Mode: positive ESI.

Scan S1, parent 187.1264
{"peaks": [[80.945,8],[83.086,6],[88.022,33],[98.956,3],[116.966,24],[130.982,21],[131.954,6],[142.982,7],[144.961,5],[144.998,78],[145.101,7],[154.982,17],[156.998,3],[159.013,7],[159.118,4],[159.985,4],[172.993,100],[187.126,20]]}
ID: Ion C9H19N2S+, likely [M+H]+ of C9H18N2S; structure open. Some main peaks are unassigned, so the spectrum may be mixed. Elutes at 4.4 min.

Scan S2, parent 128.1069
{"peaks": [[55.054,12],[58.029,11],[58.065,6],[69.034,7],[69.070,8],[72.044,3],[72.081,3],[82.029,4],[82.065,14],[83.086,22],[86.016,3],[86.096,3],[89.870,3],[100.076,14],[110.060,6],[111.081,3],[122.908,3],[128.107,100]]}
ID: Precursor loses C2H4 to 100.076, CH3NO to 83.086, C2H6O to 82.065, C3H9N to 69.034. Ion C7H14NO+, likely [M+H]+ of C7H13NO; structure open. Elutes at 5.3 min.

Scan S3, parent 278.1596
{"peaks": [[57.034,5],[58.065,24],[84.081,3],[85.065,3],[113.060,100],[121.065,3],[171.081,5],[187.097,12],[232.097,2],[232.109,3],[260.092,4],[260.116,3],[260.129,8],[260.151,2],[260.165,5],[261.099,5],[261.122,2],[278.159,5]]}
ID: Precursor loses C3H9NO2 to 187.097. Tentative composition C12H24NO6+. Elutes at 10.0 min.

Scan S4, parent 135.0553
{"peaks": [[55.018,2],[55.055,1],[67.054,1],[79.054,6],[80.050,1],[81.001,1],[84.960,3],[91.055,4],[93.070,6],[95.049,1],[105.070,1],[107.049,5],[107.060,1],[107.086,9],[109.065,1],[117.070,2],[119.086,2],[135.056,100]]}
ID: Precursor loses CO to 107.060. Ion C7H7N2O+, likely [M+H]+ of C7H6N2O; structure open. Elutes at 10.2 min.

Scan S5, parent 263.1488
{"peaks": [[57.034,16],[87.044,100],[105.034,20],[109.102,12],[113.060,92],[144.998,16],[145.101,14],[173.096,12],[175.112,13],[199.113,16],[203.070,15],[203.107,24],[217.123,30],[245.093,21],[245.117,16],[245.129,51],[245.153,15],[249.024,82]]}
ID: Low-mass fragments fit 113.060 C6H9O2+, 109.102 C8H13+, 87.044 C4H7O2+, 57.034 C3H5O+. No confident formula. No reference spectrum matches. Elutes at 10.6 min.

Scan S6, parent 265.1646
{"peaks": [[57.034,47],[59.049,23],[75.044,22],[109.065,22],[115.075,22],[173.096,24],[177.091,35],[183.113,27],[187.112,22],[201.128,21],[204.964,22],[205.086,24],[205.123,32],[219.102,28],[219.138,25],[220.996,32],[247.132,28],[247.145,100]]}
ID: Low-mass fragments fit 115.075 C6H11O2+, 75.044 C3H7O2+, 59.049 C3H7O+, 57.034 C3H5O+. No confident formula. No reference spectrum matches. Elutes at 11.4 min.

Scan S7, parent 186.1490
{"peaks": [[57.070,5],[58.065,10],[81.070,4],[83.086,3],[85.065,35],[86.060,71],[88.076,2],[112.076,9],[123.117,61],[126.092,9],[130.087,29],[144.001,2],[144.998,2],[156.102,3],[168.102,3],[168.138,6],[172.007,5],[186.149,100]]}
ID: Precursor loses C4H8 to 130.087. [M+H]+ of C10H19NO2, probably 4-hydroxy-2,2,6,6-tetramethylpiperidine-1-carbaldehyde, CC1(C)CC(O)CC(C)(C)N1C=O. Elutes at 11.7 min.
Structure candidates for C10H19NO2 [M+H]+, most likely first: 4-hydroxy-2,2,6,6-tetramethylpiperidine-1-carbaldehyde, CC1(C)CC(O)CC(C)(C)N1C=O: 73%; other: 27%

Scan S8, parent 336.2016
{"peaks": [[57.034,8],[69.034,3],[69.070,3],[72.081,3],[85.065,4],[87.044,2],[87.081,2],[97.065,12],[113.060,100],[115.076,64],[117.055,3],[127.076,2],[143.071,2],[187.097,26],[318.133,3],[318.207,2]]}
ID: Ion C15H30NO7+, likely [M+NH4]+ of C15H26O7; structure open. Elutes at 11.9 min.

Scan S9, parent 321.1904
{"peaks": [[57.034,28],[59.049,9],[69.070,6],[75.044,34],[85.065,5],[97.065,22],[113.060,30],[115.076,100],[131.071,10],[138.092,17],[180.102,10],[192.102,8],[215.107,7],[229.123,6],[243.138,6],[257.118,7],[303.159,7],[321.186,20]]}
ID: Tentative composition C15H29O7+. Elutes at 12.3 min.
Structure candidates for C15H28O7 [M+H]+, most likely first: 1,3-bis[(2,2-dimethyl-1,3-dioxan-5-yl)oxy]propan-2-ol, CC1(C)OCC(OCC(O)COC2COC(C)(C)OC2)CO1: 21%; 1,3-bis[(2,2-dimethyl-1,3-dioxolan-4-yl)methoxy]propan-2-ol, CC1(C)OCC(COCC(O)COCC2COC(C)(C)O2)O1: 18%; 2,3-bis[(2,2-dimethyl-1,3-dioxolan-4-yl)methoxy]propan-1-ol, CC1(C)OCC(COCC(CO)OCC2COC(C)(C)O2)O1: 4%; other: 57%

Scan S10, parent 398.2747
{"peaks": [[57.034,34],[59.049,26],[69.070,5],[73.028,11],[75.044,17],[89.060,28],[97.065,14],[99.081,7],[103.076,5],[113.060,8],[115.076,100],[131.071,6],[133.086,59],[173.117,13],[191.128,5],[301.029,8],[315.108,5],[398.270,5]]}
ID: Ion C18H40NO8+, likely [M+NH4]+ of C18H36O8; structure open. Elutes at 14.2 min.

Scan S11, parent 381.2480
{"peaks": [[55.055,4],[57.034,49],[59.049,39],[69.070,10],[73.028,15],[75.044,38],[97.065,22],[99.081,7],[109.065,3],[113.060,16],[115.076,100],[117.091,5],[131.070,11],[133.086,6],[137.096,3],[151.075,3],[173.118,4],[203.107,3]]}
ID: Ion C18H37O8+, likely [M+H]+ of C18H36O8; structure open. Elutes at 14.3 min.

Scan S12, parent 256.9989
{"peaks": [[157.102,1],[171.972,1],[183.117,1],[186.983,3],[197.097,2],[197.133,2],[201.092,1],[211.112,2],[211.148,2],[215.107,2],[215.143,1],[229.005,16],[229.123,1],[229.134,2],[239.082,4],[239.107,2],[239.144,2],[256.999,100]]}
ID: Precursor loses CO to 229.005. [M+H]+ of C9H6Cl2N4O; a weak lead is 3-amino-6-(2,3-dichlorophenyl)-4H-1,2,4-triazin-5-one, Nc1nnc(-c2cccc(Cl)c2Cl)c(=O)[nH]1 or something close to it. Class: Benzene and substituted derivatives. Elutes at 14.5 min.
Structure candidates for C9H6Cl2N4O [M+H]+, most likely first: 3-amino-6-(2,3-dichlorophenyl)-4H-1,2,4-triazin-5-one, Nc1nnc(-c2cccc(Cl)c2Cl)c(=O)[nH]1: 35%; other: 65%

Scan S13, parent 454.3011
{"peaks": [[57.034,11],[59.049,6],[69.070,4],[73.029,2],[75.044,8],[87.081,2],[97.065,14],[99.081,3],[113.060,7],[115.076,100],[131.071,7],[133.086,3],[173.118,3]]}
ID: Tentative composition C21H44NO9+. Elutes at 14.9 min.

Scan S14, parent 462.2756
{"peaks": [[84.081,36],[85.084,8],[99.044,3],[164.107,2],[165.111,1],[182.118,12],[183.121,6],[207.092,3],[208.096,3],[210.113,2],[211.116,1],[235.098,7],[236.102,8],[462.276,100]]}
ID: Low-mass fragments fit 99.044 C5H7O2+, 84.081 C5H10N+. Often a marker: 84.081 (lysine or pipecolate immonium); isomers are possible. No confident formula. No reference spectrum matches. Elutes at 15.2 min.

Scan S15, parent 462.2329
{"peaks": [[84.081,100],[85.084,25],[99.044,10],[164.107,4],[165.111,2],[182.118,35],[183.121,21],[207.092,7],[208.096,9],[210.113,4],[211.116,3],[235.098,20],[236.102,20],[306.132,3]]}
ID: [M+H]+ of C25H28N6O3; a weak lead is O=CCCCC(=O)NC1(C(=O)NCc2ccc(-c3ccccc3-c3nn[nH]n3)cc2)CCCC1 or something close to it. Class: Benzene and substituted derivatives. The selected precursor is its M+1 isotope peak. Elutes at 15.2 min.

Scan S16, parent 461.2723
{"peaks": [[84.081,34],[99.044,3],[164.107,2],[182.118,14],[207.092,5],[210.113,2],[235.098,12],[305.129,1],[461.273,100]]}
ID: Low-mass fragments fit 164.107 C10H14NO+, 99.044 C5H7O2+, 84.081 C5H10N+. Often a marker: 84.081 (lysine or pipecolate immonium); isomers are possible. No confident formula. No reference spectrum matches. Elutes at 15.2 min.

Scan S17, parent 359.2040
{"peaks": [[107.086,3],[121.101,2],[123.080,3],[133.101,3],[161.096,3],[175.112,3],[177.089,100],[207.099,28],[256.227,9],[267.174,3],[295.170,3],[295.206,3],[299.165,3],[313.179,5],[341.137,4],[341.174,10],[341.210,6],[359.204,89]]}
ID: Ion formula C14H27N6O5+; adduct and structure open. Class: Organonitrogen compounds. This scan alone may not settle the call. Elutes at 15.8 min.
Structure candidates for C14H28N6O6 [M+H-H2O]+, most likely first: COCN(CO)c1nc(N(COC)COC)nc(N(COC)COC)n1: 30%; other: 70%

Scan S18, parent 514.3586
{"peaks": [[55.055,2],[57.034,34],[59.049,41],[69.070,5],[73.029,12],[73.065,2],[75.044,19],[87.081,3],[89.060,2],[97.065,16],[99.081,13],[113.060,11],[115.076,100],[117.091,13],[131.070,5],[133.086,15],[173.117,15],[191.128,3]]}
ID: Tentative composition C24H52NO10+. Elutes at 16.0 min.
Structure candidates for C24H48O10 [M+NH4]+, most likely first: CC(O)COC(C)COC(C)COC(C)C(=O)OC(C)COC(C)COC(C)COC(C)CO: 12%; other: 88%

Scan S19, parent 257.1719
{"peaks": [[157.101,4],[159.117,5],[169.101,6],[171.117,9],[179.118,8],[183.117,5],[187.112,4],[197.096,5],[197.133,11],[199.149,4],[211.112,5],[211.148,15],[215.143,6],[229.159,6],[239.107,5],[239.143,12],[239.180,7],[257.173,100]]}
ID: Ion formula C12H26NaO4+; adduct and structure open. This ion alone may not settle the call. Elutes at 17.3 min.

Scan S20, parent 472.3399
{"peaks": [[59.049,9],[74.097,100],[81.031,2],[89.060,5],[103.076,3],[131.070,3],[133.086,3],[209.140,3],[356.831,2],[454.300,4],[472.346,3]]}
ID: Low-mass fragments fit 74.097 C4H12N+, 59.049 C3H7O+. No confident formula. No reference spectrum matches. Elutes at 19.4 min.

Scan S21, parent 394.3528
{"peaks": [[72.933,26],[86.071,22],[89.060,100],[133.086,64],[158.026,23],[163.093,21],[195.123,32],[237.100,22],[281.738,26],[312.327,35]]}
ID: Tentative composition C21H48NO5+. Elutes at 21.1 min.

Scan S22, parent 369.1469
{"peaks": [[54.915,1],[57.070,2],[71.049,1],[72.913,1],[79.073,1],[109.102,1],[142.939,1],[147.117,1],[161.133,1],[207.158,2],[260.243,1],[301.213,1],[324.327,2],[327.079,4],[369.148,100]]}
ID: Low-mass fragments fit 161.133 C12H17+, 147.117 C11H15+, 109.102 C8H13+, 71.049 C4H7O+, 57.070 C4H9+. No confident formula. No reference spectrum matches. Elutes at 21.7 min.

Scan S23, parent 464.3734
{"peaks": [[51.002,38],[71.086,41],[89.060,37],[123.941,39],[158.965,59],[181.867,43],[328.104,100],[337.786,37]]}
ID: Tentative composition C28H50NO4+. Elutes at 23.0 min.

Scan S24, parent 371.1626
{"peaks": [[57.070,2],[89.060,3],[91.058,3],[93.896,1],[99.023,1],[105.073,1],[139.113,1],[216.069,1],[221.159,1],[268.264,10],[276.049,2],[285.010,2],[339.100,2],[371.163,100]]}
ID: Low-mass fragments fit 89.060 C4H9O2+, 57.070 C4H9+. Often a marker: 89.060 (polyethylene glycol unit); isomers are possible. No confident formula. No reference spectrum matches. Elutes at 23.4 min.

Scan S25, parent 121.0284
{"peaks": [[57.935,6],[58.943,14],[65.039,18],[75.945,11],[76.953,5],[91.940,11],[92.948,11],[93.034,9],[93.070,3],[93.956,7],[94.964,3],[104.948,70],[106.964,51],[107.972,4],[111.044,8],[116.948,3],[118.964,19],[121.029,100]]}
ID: Precursor loses CO to 93.034. Tentative composition C7H5O2+. Some main peaks are unassigned, so the spectrum may be mixed. Elutes at 23.5 min.

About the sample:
MS platform: Q Exactive HF
Preparation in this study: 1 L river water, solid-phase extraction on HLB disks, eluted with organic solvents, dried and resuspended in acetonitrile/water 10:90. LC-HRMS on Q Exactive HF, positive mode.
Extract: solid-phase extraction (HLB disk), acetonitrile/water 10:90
Setting: river, Luxembourg monitoring
Material: river surface water
Method: LC-HRMS Q Exactive HF, positive mode
Title: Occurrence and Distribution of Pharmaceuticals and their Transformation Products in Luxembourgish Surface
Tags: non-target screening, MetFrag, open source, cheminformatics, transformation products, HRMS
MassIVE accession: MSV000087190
